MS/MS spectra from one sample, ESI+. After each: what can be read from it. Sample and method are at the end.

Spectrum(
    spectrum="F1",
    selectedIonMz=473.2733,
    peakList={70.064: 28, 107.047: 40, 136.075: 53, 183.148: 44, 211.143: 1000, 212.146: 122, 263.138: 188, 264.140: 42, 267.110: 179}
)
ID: Best ion formula, uncertain: C25H37N4O5+. Another ion of the same compound would help confirm this. (p = 0.73). RT 224 s.
Assigned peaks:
- m/z 136.075 C8H10NO+
- m/z 183.148 C10H19N2O+
- m/z 211.143 C11H19N2O2+
- m/z 263.138 C14H19N2O3+

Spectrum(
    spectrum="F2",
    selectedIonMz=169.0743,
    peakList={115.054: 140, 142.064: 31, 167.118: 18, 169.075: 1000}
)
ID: [M+H]+ of C11H8N2; best candidate, uncertain: Norharman, c1ccc2c(c1)[nH]c1cnccc12. (p = 0.55). RT 221 s.
Candidates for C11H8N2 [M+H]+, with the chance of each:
- Norharman, c1ccc2c(c1)[nH]c1cnccc12 (0.55)
- 5-Carboline, c1ccc2c(c1)[nH]c1ccncc12 (0.04)
- not listed (0.41)
Assigned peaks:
- m/z 115.054 C9H7+
- m/z 142.064 C10H8N+
- m/z 169.075 precursor

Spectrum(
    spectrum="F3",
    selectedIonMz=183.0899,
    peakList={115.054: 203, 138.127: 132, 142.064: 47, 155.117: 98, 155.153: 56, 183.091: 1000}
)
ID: C12H11N2+; most likely C12H10N2 as [M+H]+. No structure assigned. RT 219 s.

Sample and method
Organism: Burkholderia
Instrument: impact
Medium: LB
Time: 48 h
Extract: ethyl acetate
Dataset: Burkholderia trimethoprim LB
Tags: Burkholderia, Trimethoprim
MassIVE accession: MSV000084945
